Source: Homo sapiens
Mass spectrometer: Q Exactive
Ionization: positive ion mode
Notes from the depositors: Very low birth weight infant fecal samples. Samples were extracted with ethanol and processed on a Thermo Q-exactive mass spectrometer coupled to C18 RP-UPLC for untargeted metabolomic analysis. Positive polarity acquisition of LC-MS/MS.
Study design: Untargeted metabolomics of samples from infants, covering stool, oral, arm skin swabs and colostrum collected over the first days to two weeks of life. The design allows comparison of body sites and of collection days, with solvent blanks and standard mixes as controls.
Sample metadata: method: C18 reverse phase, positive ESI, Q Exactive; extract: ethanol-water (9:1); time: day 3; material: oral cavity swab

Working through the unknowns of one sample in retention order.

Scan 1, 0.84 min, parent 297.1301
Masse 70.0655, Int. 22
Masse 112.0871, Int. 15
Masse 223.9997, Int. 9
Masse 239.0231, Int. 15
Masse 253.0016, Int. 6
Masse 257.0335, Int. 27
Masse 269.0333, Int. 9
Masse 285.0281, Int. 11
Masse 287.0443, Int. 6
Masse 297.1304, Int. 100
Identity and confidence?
Small ions: 112.0871 C5H10N3+, 70.0655 C4H8N+.

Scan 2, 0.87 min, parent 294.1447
Masse 83.0606, Int. 88 C4H7N2+
Masse 84.0447, Int. 63 C4H6NO+
Masse 120.0810, Int. 100 C8H10N+ (C6H10N2O4 lost)
Masse 125.0963, Int. 27
Masse 166.0866, Int. 92 C9H12NO2+ (C5H8N2O2 lost)
Masse 171.0856, Int. 68
Masse 180.0913, Int. 28
Masse 231.1127, Int. 55 C13H15N2O2+ (CH5NO2 lost)
Masse 276.1340, Int. 98 C14H18N3O3+ (H2O lost)
Masse 277.1157, Int. 41
What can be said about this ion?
[M+H]+ of C14H19N3O4; a weak lead is Gln-Phe, NC(=O)CCC(N)C(=O)NC(Cc1ccccc1)C(=O)O or something close to it. Class: Carboxylic acids and derivatives. Estimated probability 0.63.
Possible structures for C14H19N3O4 [M+H]+ (probability): Gln-Phe, NC(=O)CCC(N)C(=O)NC(Cc1ccccc1)C(=O)O (63%); something else (37%)

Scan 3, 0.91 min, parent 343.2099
Masse 105.0337, Int. 12 C7H5O+
Masse 106.0370, Int. 1
Masse 125.0962, Int. 1
Masse 163.0757, Int. 19 C10H11O2+ (C6H21NaO4 lost)
Masse 164.0793, Int. 2
Masse 181.0499, Int. 5
Masse 183.0995, Int. 100 C8H16NaO3+ (C8H16O3 lost)
Masse 184.1030, Int. 8
Masse 268.0391, Int. 3
Masse 343.2106, Int. 1 precursor
Identity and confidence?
Ion formula probably C16H32NaO6+. Estimated probability 0.85.

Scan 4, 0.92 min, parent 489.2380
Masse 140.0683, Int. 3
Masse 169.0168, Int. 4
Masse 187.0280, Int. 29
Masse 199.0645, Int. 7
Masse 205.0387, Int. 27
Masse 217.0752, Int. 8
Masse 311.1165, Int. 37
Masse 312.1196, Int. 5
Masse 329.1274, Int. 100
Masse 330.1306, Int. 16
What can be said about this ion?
Ranked ion formulas (unconfirmed): C21H37N4O7S+ (score 0.15, explains 96%).

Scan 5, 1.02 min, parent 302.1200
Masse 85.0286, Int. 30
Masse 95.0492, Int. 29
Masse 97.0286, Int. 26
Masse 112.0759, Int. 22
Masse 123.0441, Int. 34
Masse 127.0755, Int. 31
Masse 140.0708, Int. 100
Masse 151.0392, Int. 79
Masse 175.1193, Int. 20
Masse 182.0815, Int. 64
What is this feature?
Small ions: 140.0708 C7H10NO2+, 127.0755 C7H11O2+, 123.0441 C7H7O2+, 112.0759 C6H10NO+, 97.0286 C5H5O2+, 95.0492 C6H7O+, 85.0286 C4H5O2+. Ranked ion formulas (unconfirmed): C17H17FNO3+ (score 0.13, explains 85%); C11H21NNaO7+ (score 0.10, explains 92%).

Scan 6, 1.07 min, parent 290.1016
Masse 95.0493, Int. 12 C6H7O+ (C9H9NO4 lost)
Masse 109.0649, Int. 7 C7H9O+ (C8H7NO4 lost)
Masse 119.0493, Int. 15 C8H7O+ (C7H9NO4 lost)
Masse 123.0442, Int. 35 C7H7O2+ (C8H9NO3 lost)
Masse 126.0551, Int. 100 C6H8NO2+ (C9H8O3 lost)
Masse 147.0443, Int. 20 C9H7O2+ (C6H9NO3 lost)
Masse 151.0756, Int. 10 C9H11O2+ (C6H5NO3 lost)
Masse 165.0549, Int. 25 C9H9O3+ (C6H7NO2 lost)
Masse 237.1121, Int. 7
Masse 290.1023, Int. 34 precursor
Best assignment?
Likely formula C15H15NO5 ([M+H]+, ion C15H16NO5+). Estimated probability 0.84.
Possible structures for C15H15NO5 [M+H]+ (probability): Cc1c(O)c(=O)ccn1C(Cc1ccc(O)cc1)C(=O)O (30%); Cc1cc(O)cc(=O)n1C(Cc1ccc(O)cc1)C(=O)O (in silico) (8%); something else (62%)

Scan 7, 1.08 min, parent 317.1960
Masse 87.0442, Int. 36 C4H7O2+
Masse 97.0649, Int. 41 C6H9O+
Masse 105.0335, Int. 8 C7H5O+
Masse 123.0443, Int. 19 C7H7O2+ (C9H22O4 lost)
Masse 141.0912, Int. 100 C8H13O2+ (C8H16O4 lost)
Masse 142.0945, Int. 8
Masse 149.0600, Int. 36 C9H9O2+ (C7H20O4 lost)
Masse 150.0634, Int. 35
Masse 159.1019, Int. 17 C8H15O3+ (C8H14O3 lost)
Masse 165.0548, Int. 51 C9H9O3+ (C7H20O3 lost)
What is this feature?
Ion formula probably C16H29O6+. Estimated probability 0.72.

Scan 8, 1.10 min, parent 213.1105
Masse 95.0492, Int. 18 C6H7O+ (C3H11NaO3 lost)
Masse 107.0494, Int. 17 C7H7O+ (C2H11NaO3 lost)
Masse 125.0598, Int. 25 C7H9O2+ (C2H9NaO2 lost)
Masse 135.0442, Int. 24
Masse 135.0805, Int. 16
Masse 149.0598, Int. 23
Masse 151.0394, Int. 16
Masse 153.0912, Int. 40 C9H13O2+ (H5NaO2 lost)
Masse 195.1013, Int. 29
Masse 213.1100, Int. 100 precursor
What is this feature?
Ion formula probably C9H18NaO4+. The call may need more than this one scan. Estimated probability 0.66.

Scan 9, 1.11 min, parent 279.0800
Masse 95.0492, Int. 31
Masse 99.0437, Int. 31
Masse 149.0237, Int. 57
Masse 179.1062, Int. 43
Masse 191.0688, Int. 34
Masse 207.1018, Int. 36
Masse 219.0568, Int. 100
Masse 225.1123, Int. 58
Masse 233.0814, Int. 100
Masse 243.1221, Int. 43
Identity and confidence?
Small ions: 95.0492 C6H7O+.

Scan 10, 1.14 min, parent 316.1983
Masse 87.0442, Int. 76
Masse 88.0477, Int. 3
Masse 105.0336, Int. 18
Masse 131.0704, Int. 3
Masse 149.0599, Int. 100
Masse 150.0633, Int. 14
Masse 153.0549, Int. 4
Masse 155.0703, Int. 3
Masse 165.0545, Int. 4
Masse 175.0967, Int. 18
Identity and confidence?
Small ions: 87.0442 C4H7O2+.

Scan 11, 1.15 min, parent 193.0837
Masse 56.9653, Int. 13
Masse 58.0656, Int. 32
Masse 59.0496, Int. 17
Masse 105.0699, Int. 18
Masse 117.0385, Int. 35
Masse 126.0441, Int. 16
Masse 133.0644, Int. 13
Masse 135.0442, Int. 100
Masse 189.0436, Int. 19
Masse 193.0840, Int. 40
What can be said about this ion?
Ion formula probably C9H14NaO3+.

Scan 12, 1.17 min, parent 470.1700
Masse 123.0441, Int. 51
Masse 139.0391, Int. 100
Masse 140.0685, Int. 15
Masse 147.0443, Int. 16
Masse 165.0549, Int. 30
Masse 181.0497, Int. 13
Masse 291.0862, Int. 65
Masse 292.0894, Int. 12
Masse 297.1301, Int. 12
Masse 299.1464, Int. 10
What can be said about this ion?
Small ions: 139.0391 C7H7O3+, 123.0441 C7H7O2+.

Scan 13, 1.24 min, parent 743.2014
Masse 185.0423, Int. 37 C6H10NaO5+
Masse 186.0458, Int. 2
Masse 221.0423, Int. 17 C9H10NaO5+
Masse 222.0455, Int. 2
Masse 383.0954, Int. 100 C15H20NaO10+
Masse 384.0985, Int. 15
Best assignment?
Ion formula probably C30H40NaO20+. Estimated probability 0.90.

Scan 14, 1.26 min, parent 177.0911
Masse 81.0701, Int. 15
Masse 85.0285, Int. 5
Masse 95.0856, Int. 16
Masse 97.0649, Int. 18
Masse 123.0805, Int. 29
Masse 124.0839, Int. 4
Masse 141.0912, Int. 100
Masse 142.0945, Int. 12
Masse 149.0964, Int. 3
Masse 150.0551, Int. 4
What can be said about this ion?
Composition C11H13O2+; not identified further.

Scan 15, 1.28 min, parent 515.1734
Masse 97.0286, Int. 3 C5H5O2+
Masse 140.0679, Int. 22
Masse 195.1359, Int. 3 C10H20NaO2+
Masse 201.0908, Int. 3 C13H13O2+
Masse 220.0714, Int. 9 C10H13NaO4+•
Masse 257.1364, Int. 9 C11H22NaO5+
Masse 269.1359, Int. 10 C12H22NaO5+
Masse 317.0842, Int. 24 C11H18NaO9+ (C10H14O4 lost)
Masse 383.1309, Int. 2 C16H24NaO9+ (C5H8O4 lost)
Masse 515.1738, Int. 100 precursor
Annotation?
Ion formula probably C21H32NaO13+. A better scan would help confirm this. Estimated probability 0.72.

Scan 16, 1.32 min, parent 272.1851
Masse 99.0442, Int. 24 C5H7O2+ (C9H19NO2 lost)
Masse 109.0649, Int. 18 C7H9O+ (C7H17NO3 lost)
Masse 123.0806, Int. 21
Masse 127.0754, Int. 52 C7H11O2+ (C7H15NO2 lost)
Masse 130.0500, Int. 19 C5H8NO3+ (C9H18O lost)
Masse 184.1337, Int. 19 C10H18NO2+ (C4H8O2 lost)
Masse 195.1018, Int. 18 C11H15O3+ (C3H11NO lost)
Masse 202.1437, Int. 19 C10H20NO3+ (C4H6O lost)
Masse 213.1123, Int. 100 C11H17O4+ (C3H9N lost)
Masse 272.1858, Int. 83 precursor
Annotation?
Likely formula C14H26NO4 ([M]+, ion C14H26NO4+). Estimated probability 0.83.

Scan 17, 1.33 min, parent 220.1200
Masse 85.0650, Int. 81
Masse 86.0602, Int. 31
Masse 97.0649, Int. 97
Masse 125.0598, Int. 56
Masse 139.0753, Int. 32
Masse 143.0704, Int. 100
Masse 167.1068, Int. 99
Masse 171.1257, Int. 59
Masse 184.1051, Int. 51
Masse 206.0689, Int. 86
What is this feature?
Small ions: 143.0704 C7H11O3+, 97.0649 C6H9O+, 86.0602 C4H8NO+, 85.0650 C5H9O+.

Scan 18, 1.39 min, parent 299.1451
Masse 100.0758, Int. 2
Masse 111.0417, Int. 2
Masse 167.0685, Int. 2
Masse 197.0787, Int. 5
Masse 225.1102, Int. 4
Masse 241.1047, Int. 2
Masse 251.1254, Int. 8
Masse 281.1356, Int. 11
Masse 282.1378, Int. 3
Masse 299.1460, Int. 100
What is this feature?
Neutral losses: H2O to 281.1356. Small ions: 100.0758 C5H10NO+.

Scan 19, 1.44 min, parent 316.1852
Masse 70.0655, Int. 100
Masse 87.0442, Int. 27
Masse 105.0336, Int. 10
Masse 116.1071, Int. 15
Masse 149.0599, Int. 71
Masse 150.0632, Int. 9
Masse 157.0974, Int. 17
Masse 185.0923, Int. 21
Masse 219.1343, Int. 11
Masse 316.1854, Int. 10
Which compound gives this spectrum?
Small ions: 157.0974 C7H13N2O2+, 116.1071 C6H14NO+, 87.0442 C4H7O2+, 70.0655 C4H8N+.

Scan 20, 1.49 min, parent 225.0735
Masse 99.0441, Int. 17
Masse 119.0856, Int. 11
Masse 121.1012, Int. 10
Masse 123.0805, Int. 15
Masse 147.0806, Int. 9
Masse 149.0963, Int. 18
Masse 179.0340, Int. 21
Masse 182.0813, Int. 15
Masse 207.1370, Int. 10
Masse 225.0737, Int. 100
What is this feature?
Ion formula probably C9H14NaO5+. A better scan would help confirm this.

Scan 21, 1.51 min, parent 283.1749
Masse 70.0654, Int. 9
Masse 89.0598, Int. 100 C4H9O2+ (*CCOCCO)
Masse 99.0443, Int. 10 C5H7O2+ (C7H20O5 lost)
Masse 112.0871, Int. 6
Masse 125.0598, Int. 7 C7H9O2+ (C5H18O5 lost)
Masse 133.0861, Int. 45 C6H13O3+ (*CCOCCOCCO)
Masse 225.1104, Int. 14
Masse 247.1323, Int. 7
Masse 265.1064, Int. 6
Masse 265.1408, Int. 31
Which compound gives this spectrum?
[M+H]+ of C12H26O7, probably Hexaethylene glycol, OCCOCCOCCOCCOCCOCCO. Class: Organooxygen compounds. Estimated probability 0.82.
Possible structures for C12H26O7 [M+H]+ (probability): Hexaethylene glycol, OCCOCCOCCOCCOCCOCCO (82%); something else (18%)

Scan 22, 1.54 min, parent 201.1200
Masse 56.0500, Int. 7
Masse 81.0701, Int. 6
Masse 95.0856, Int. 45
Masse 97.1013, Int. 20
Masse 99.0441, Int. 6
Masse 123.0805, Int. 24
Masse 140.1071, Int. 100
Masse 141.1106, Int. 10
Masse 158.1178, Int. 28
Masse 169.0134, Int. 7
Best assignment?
Small ions: 140.1071 C8H14NO+.

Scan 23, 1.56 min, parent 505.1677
Masse 123.0443, Int. 25 C7H7O2+
Masse 137.0597, Int. 23 C8H9O2+
Masse 177.0547, Int. 16 C10H9O3+
Masse 181.0497, Int. 27 C9H9O4+
Masse 185.0810, Int. 35 C9H13O4+
Masse 203.0526, Int. 100 C6H12NaO6+
Masse 205.0500, Int. 21 C11H9O4+
Masse 223.0605, Int. 42 C11H11O5+
Masse 325.1056, Int. 13 C17H18NaO5+ (C6H12O6 lost)
Masse 505.1676, Int. 36 precursor
What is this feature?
Likely Hovetrichoside A, COc1cc(C(CO)C(OC2OC(CO)C(O)C(O)C2O)c2ccc(O)c(OC)c2)ccc1O or a close isomer (C23H30O11, [M+Na]+). Estimated probability 0.75.

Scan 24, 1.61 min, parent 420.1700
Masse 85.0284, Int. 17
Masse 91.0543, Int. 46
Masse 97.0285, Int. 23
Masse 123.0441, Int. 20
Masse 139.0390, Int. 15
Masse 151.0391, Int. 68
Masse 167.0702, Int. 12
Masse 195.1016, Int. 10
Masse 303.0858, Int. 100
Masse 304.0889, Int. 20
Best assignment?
Small ions: 139.0390 C7H7O3+, 123.0441 C7H7O2+, 97.0285 C5H5O2+, 91.0543 C7H7+, 85.0284 C4H5O2+.

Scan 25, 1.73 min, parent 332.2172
Masse 72.0811, Int. 100 C4H10N+
Masse 74.0603, Int. 38 C3H8NO+
Masse 86.0965, Int. 15 C5H12N+
Masse 128.1071, Int. 45 C7H14NO+
Masse 132.1020, Int. 17 C6H14NO2+
Masse 149.0599, Int. 34 C9H9O2+ (C6H21N3O3 lost)
Masse 173.1286, Int. 69 C8H17N2O2+ (C7H13NO3 lost)
Masse 187.1445, Int. 9 C9H19N2O2+ (C6H11NO3 lost)
Masse 201.1235, Int. 58 C9H17N2O3+ (C6H13NO2 lost)
Masse 233.1498, Int. 46 C10H21N2O4+ (C5H9NO lost)
Identity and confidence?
Likely formula C15H29N3O5 ([M+H]+, ion C15H30N3O5+). Class: Polypeptides. Estimated probability 0.96.
Possible structures for C15H29N3O5 [M+H]+ (probability): Val-Thr-Leu, CC(C)CC(NC(=O)C(NC(=O)C(N)C(C)C)C(C)O)C(=O)O (16%); Val-Thr-Ile, CCC(C)C(NC(=O)C(NC(=O)C(N)C(C)C)C(C)O)C(=O)O (6%); something else (78%)

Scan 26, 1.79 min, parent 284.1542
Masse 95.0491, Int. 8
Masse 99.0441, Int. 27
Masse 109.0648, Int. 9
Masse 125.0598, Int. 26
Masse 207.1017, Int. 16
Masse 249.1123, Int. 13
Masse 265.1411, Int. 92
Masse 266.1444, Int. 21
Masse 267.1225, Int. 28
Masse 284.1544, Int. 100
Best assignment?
Small ions: 109.0648 C7H9O+, 95.0491 C6H7O+.

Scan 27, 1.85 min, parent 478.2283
Masse 69.0339, Int. 36 C4H5O+
Masse 85.0285, Int. 42 C4H5O2+
Masse 87.0442, Int. 37 C4H7O2+
Masse 97.0285, Int. 66 C5H5O2+
Masse 107.0492, Int. 95 C7H7O+
Masse 115.0391, Int. 100 C5H7O3+
Masse 133.0496, Int. 69 C5H9O4+
Masse 145.0496, Int. 19 C6H9O4+
Masse 149.0599, Int. 39 C9H9O2+
Masse 149.0963, Int. 48
Annotation?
[M+NH4]+ of C21H32O11; a weak lead is CC(CCc1ccc(O)cc1)OC1OC(COC2OCC(O)(CO)C2O)C(O)C(O)C1O or something close to it. Class: Fatty Acyls. Estimated probability 0.63.
Possible structures for C21H32O11 [M+NH4]+ (probability): CC(CCc1ccc(O)cc1)OC1OC(COC2OCC(O)(CO)C2O)C(O)C(O)C1O (63%); CC(CCc1ccc(O)cc1)OC1OC(COC2OC(CO)C(O)C2O)C(O)C(O)C1O (6%); CC(CCc1ccc(O)cc1)OC1OC(COC2OCC(O)C(O)C2O)C(O)C(O)C1O (3%); something else (28%)

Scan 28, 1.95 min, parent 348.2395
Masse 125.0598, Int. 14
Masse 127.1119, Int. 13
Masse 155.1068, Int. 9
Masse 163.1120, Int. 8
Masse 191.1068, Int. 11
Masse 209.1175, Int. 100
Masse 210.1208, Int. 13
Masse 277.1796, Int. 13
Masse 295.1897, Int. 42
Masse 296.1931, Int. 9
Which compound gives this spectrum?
Likely formula C17H30O6 ([M+NH4]+, ion C17H34NO6+). Some main peaks are unassigned, so the spectrum may be mixed.

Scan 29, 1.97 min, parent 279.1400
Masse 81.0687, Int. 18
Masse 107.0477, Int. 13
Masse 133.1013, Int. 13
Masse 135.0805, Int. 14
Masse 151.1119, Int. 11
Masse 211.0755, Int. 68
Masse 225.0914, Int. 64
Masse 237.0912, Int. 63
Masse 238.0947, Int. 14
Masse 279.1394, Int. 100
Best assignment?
Small ions: 151.1119 C10H15O+, 133.1013 C10H13+.

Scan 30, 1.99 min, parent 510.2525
Masse 151.1119, Int. 21 C10H15O+
Masse 211.0755, Int. 41 C14H11O2+
Masse 235.0756, Int. 19 C16H11O2+
Masse 237.0911, Int. 39 C16H13O2+
Masse 249.0908, Int. 18 C17H13O2+
Masse 253.0859, Int. 53 C16H13O3+
Masse 277.1221, Int. 89 C19H17O2+
Masse 295.1324, Int. 100
Masse 296.1357, Int. 20
Masse 313.1425, Int. 34
Annotation?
Ion formula probably C20H41NNaO12+. This ion alone may not settle the call. Estimated probability 0.75.

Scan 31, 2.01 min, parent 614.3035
Masse 85.0285, Int. 18 C4H5O2+
Masse 121.0648, Int. 30 C8H9O+
Masse 167.0704, Int. 80 C9H11O3+
Masse 181.0497, Int. 69 C9H9O4+
Masse 217.1226, Int. 65 C14H17O2+
Masse 233.0810, Int. 31 C13H13O4+
Masse 235.1330, Int. 85 C14H19O3+
Masse 253.1434, Int. 100 C14H21O4+
Masse 289.1642, Int. 25 C14H25O6+
Masse 417.1548, Int. 32
Best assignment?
[M+NH4]+ of C26H44O15; a weak lead is CC(CC=CCC(C)C(CC(=O)O)OC1OC(COC2OC(C)C(O)C(O)C2O)C(O)C(O)C1O)C(O)CC(=O)O or something close to it. Estimated probability 0.51.
Possible structures for C26H44O15 [M+NH4]+ (probability): CC(CC=CCC(C)C(CC(=O)O)OC1OC(COC2OC(C)C(O)C(O)C2O)C(O)C(O)C1O)C(O)CC(=O)O (12%); something else (88%)

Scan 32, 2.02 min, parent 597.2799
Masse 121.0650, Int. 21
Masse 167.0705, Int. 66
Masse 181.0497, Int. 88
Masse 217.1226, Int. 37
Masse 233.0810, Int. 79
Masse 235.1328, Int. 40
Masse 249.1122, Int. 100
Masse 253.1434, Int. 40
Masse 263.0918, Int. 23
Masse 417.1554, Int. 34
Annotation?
Small ions: 121.0650 C8H9O+. Ranked ion formulas (unconfirmed): C32H41N2O9+ (score 0.13, explains 100%).

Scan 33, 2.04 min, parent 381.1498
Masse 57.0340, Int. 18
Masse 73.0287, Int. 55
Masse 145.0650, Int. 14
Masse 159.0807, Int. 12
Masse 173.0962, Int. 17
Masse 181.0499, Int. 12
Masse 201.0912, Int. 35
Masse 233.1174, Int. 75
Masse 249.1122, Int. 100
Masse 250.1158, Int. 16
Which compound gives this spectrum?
Small ions: 73.0287 C3H5O2+, 57.0340 C3H5O+.

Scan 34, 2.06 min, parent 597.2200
Masse 107.0492, Int. 12 C7H7O+
Masse 127.0390, Int. 11 C6H7O3+
Masse 167.0704, Int. 67 C9H11O3+
Masse 181.0497, Int. 100 C9H9O4+
Masse 187.0754, Int. 12 C12H11O2+
Masse 233.0809, Int. 84 C13H13O4+
Masse 234.0845, Int. 10
Masse 249.1120, Int. 11 C14H17O4+
Masse 263.0914, Int. 25 C14H15O5+
Masse 417.1549, Int. 36 C22H25O8+ (C6H12O6 lost)
Identity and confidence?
[M+H]+ of C28H36O14; a weak lead is COc1cc(C(=O)C2COC(c3cc(OC)c(OC4OC(CO)C(O)C(O)C4O)c(OC)c3)C2CO)cc(OC)c1O or something close to it. Class: Lignan glycosides. Estimated probability 0.51.
